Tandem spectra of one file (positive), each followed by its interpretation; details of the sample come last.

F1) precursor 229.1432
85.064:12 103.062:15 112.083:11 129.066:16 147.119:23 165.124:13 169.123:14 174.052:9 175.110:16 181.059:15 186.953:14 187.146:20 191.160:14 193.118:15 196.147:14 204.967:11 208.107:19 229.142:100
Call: Tentative composition C12H21O4+. Another ion of the same compound would help confirm this. Retention 2.8 min.

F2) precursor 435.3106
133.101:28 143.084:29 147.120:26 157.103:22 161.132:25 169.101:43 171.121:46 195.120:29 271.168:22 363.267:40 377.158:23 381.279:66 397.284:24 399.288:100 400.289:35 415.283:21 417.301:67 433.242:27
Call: The ion is C26H43O5+. Some main peaks are unassigned, so the spectrum may be mixed. Retention 2.9 min.

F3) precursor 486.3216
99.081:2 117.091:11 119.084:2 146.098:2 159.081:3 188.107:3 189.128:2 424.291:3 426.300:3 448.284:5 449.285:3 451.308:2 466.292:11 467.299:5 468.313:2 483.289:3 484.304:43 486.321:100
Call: Tentative composition C29H44NO5+. Retention 2.9 min.

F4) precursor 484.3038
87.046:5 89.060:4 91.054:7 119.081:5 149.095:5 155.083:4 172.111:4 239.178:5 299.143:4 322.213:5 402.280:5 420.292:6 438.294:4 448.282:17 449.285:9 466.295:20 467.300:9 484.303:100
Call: Tentative composition C29H42NO5+. A better scan would help confirm this. Retention 3.0 min.

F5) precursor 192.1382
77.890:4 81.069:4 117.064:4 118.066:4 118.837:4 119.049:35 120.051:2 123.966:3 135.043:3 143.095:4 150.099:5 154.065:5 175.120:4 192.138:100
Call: Tentatively DEET, CCN(CC)C(=O)c1cccc(C)c1 or a related isomer (C12H17NO, [M+H]+). Likely class: Benzene and substituted derivatives. Retention 3.0 min.
Peak formulas, by exact mass: 81.069 C6H9+ | 118.066 C8H8N+ | 119.049 C8H7O+ | 192.138 precursor
Ranked candidates for C12H17NO [M+H]+: DEET, CCN(CC)C(=O)c1cccc(C)c1, p=33% | none of these, p=67%

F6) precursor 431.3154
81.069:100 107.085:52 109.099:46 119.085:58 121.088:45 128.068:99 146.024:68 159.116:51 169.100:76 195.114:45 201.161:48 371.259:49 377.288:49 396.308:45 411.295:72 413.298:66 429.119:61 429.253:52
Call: Tentative composition C27H43O4+. Some main peaks are unassigned, so the spectrum may be mixed. Retention 3.0 min.

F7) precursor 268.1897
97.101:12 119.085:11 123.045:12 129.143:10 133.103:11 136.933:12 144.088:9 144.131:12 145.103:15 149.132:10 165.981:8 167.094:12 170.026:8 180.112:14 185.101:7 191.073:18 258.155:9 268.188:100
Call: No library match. No formula scored well. Fragments with one fitting formula: 123.045 C7H7O2+, 119.085 C9H11+, 97.101 C7H13+. Retention 3.1 min.

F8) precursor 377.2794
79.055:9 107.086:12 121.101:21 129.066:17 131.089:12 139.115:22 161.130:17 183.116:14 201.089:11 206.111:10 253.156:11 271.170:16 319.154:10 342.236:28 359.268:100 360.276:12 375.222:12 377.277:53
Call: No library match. Candidate ion formulas, none certain: C22H37N2O3+ (37% of fragment height). If right, neutral C22H36N2O3, [M+H]+. If C22H37N2O3+: fragments: 359.268 C22H35N2O2+, 183.116 C14H15+, 129.066 C5H9N2O2+, 121.101 C9H13+, 107.086 C8H11+. Losses from the precursor: H2O to 359.268. Retention 3.2 min.

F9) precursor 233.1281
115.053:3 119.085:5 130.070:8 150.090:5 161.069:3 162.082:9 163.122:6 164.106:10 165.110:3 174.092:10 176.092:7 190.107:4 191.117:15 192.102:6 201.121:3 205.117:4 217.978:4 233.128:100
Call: Tentative composition C13H17N2O2+. Retention 3.3 min.

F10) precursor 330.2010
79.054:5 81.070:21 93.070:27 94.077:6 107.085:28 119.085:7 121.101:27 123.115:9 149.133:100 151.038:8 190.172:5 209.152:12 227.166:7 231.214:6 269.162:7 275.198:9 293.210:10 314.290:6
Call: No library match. No formula scored well. Fragments with one fitting formula: 149.133 C11H17+, 121.101 C9H13+, 119.085 C9H11+, 107.085 C8H11+, 93.070 C7H9+, 81.070 C6H9+, 79.054 C6H7+. Retention 3.4 min.

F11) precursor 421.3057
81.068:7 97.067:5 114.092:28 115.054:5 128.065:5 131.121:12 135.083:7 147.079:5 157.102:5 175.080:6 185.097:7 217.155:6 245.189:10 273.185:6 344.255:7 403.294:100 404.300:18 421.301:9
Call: Tentative composition C24H41N2O4+. Retention 3.5 min.
Peak formulas, by exact mass: 114.092 C6H12NO+ | 115.054 C9H7+ | 157.102 C12H13+ | 217.155 C10H21N2O3+ | 273.185 C18H25O2+ | 403.294 C24H39N2O3+ | 421.301 precursor
Ranked candidates for C24H37NO4 [M+NH4]+: Edifolone, CC12CCC3C(CC=C4CC5(CCC43CCN)OCCO5)C1CCC21OCCO1, p=10% | none of these, p=90%

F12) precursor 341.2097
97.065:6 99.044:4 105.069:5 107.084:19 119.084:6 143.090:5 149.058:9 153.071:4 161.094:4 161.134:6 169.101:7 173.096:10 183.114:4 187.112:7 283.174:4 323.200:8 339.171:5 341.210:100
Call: Tentative composition C22H29O3+. Retention 3.5 min.

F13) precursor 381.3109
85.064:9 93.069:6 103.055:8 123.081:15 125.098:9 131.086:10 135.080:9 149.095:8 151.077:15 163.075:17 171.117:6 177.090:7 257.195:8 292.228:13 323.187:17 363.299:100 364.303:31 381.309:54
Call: Tentative composition C22H41N2O3+. Retention 3.6 min.

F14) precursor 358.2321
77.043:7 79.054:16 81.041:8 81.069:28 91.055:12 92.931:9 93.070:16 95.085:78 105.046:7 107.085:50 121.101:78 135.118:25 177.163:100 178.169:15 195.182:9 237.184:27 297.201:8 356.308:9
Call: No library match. No formula scored well. Fragments with one fitting formula: 121.101 C9H13+, 95.085 C7H11+, 93.070 C7H9+, 91.055 C7H7+, 79.054 C6H7+. Retention 3.9 min.

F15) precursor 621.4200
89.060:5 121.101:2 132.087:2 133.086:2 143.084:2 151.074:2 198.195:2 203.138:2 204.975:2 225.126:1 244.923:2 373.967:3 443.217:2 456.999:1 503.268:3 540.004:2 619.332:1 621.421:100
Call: Tentative composition C30H62NaO11+. Another ion of the same compound would help confirm this. Retention 3.9 min.

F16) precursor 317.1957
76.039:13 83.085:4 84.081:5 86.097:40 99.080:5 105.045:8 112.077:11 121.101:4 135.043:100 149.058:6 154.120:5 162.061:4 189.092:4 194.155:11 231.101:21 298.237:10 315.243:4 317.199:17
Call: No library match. No formula scored well. Fragments with one fitting formula: 105.045 C6H5N2+, 86.097 C5H12N+, 76.039 C2H6NO2+. Commonly read as 86.097 (leucine or isoleucine immonium), though other structures fit. Retention 4.1 min.

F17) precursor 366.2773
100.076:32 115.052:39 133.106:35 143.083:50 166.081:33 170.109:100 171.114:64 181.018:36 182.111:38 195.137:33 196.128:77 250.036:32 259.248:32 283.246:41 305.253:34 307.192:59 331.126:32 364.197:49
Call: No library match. No formula scored well. Fragments with one fitting formula: 100.076 C5H10NO+. Retention 4.3 min.

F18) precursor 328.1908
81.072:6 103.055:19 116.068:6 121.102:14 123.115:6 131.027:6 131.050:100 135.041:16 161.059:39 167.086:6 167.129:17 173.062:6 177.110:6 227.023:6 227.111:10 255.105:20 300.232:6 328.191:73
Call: Tentative composition C20H26NO3+. Retention 4.4 min.

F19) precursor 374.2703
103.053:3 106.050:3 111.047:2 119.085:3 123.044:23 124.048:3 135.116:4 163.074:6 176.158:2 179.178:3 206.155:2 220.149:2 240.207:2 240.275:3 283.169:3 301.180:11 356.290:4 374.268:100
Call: Tentative composition C23H36NO3+. A better scan would help confirm this. Retention 4.5 min.
Peak formulas, by exact mass: 106.050 C3H8NO3+ | 119.085 C9H11+ | 123.044 C7H7O2+ | 135.116 C10H15+ | 179.178 C13H23+ | 206.155 C13H20NO+ | 301.180 C19H25O3+ | 374.268 precursor

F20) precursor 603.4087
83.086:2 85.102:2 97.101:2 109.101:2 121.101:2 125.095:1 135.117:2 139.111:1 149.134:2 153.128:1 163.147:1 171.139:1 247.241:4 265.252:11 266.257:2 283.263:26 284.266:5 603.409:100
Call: Tentative composition C30H60NaO10+. Another ion of the same compound would help confirm this. Retention 5.0 min.
Peak formulas, by exact mass: 83.086 C6H11+ | 85.102 C6H13+ | 97.101 C7H13+ | 109.101 C8H13+ | 121.101 C9H13+ | 125.095 C8H13O+ | 135.117 C10H15+ | 139.111 C9H15O+ | 153.128 C10H17O+ | 171.139 C10H19O2+ | 247.241 C18H31+ | 265.252 C18H33O+ | 283.263 C18H35O2+ | 603.409 precursor

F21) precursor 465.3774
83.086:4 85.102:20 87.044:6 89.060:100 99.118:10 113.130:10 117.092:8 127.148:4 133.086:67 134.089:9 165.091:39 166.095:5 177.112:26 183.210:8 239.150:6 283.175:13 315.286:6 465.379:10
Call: Tentatively CCCCCCCCCCCCCOCCOCCOCCOCCOCCOCCO or a related isomer (C25H52O7, [M+H]+). Likely class: Organooxygen compounds. Retention 5.1 min.
Peak formulas, by exact mass: 85.102 C6H13+ | 87.044 C4H7O2+ | 99.118 C7H15+ | 117.092 C6H13O2+ | 127.148 C9H19+ | 165.091 C10H13O2+ | 183.210 C13H27+ | 239.150 C10H23O6+ | 283.175 C12H27O7+ | 465.379 precursor
Ranked candidates for C25H52O7 [M+H]+: CCCCCCCCCCCCCOCCOCCOCCOCCOCCOCCO, p=38% | CC(C)CCCCCCCCCCOCCOCCOCCOCCOCCOCCO, p=6% | none of these, p=56%

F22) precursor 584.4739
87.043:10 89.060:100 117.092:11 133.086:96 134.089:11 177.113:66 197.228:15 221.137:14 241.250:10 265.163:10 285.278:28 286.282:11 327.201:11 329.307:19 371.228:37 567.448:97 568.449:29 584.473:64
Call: Tentatively CCCCCCCCCCCCCCOCCOCCOCCOCCOCCOCCOCCOCCO or a related isomer (C30H62O9, [M+NH4]+). Likely class: Organooxygen compounds. Retention 5.3 min.
Peak formulas, by exact mass: 87.043 C4H7O2+ | 89.060 C4H9O2+ | 117.092 C6H13O2+ | 133.086 C6H13O3+ | 177.113 C8H17O4+ | 285.278 C18H37O2+ | 327.201 C14H31O8+ | 371.228 C16H35O9+ | 567.448 C30H63O9+ | 584.473 precursor
Ranked candidates for C30H62O9 [M+NH4]+: CCCCCCCCCCCCCCOCCOCCOCCOCCOCCOCCOCCOCCO, p=50% | none of these, p=50%

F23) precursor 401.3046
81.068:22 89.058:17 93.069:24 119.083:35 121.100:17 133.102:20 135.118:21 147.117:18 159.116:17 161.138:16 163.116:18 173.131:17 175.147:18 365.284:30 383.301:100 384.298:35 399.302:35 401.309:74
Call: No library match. No formula scored well. Losses from the precursor: 2 H2O to 365.284. Fragments with one fitting formula: 147.117 C11H15+. Retention 5.3 min.

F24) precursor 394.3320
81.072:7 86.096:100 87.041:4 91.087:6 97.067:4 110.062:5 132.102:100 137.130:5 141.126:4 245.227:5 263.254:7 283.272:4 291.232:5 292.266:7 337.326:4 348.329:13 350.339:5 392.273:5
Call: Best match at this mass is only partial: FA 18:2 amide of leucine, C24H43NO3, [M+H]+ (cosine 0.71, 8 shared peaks). Candidate ion formulas, none certain: C24H44NO3+ (40% of fragment height). If right, neutral C24H43NO3, [M+H]+. If C24H44NO3+: fragments: 291.232 C19H31O2+, 245.227 C18H29+, 132.102 C6H14NO2+, 86.096 C5H12N+. Retention 5.9 min.

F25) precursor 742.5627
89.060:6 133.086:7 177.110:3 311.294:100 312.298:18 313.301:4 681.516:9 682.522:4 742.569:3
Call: Tentatively CCCCCCCCCCCCCCCCCC(=O)OCCOCCOCCOCCOCCOCCOCCOCCOCCOCCO or a related isomer (C38H76O12, [M+NH4]+). Likely class: Fatty Acyls. Retention 6.2 min.
Peak formulas, by exact mass: 89.060 C4H9O2+ | 133.086 C6H13O3+ | 311.294 C20H39O2+ | 681.516 C36H73O11+ | 742.569 precursor
Ranked candidates for C38H76O12 [M+NH4]+: CCCCCCCCCCCCCCCCCC(=O)OCCOCCOCCOCCOCCOCCOCCOCCOCCOCCO, p=69% | none of these, p=31%

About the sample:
Sample origin: Homo sapiens
Instrument: maXis
Study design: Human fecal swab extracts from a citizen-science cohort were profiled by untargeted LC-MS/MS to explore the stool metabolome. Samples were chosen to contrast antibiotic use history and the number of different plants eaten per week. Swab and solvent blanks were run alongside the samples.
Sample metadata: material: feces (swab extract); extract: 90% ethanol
Project: AMG 500 09202016
Tags: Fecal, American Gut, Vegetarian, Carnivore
